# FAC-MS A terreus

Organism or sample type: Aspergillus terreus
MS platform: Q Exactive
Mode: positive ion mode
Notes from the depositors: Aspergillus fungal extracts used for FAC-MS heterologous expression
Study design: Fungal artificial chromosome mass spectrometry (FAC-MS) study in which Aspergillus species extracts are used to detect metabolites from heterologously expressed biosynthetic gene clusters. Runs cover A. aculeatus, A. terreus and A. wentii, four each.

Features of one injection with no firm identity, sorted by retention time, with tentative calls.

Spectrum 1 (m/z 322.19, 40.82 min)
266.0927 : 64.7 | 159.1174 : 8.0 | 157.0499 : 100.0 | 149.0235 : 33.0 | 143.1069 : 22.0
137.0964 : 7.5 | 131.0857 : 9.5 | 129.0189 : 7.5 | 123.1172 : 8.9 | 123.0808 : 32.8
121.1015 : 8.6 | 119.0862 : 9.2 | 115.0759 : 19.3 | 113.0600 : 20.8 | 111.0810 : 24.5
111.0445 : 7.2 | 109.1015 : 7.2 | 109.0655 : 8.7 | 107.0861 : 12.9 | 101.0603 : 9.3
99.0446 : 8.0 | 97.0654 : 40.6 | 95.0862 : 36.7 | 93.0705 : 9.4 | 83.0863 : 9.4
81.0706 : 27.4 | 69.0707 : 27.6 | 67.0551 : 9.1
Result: Low-mass fragments fit 123.0808 C8H11O+, 111.0810 C7H11O+, 97.0654 C6H9O+.

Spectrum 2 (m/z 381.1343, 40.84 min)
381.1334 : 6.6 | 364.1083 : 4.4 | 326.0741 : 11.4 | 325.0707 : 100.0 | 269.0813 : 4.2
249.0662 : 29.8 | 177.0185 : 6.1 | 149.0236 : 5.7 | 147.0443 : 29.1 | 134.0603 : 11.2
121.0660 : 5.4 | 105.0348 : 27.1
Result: Unassigned.

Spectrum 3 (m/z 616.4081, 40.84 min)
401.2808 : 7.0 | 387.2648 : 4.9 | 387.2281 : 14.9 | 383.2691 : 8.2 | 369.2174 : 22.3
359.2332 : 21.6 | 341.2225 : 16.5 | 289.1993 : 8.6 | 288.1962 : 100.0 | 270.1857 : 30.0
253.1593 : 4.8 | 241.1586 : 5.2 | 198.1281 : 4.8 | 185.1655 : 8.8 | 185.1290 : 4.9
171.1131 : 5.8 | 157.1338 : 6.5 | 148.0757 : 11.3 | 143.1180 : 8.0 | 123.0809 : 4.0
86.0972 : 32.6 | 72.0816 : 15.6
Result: Low-mass fragments fit 157.1338 C8H17N2O+, 148.0757 C9H10NO+, 143.1180 C7H15N2O+.
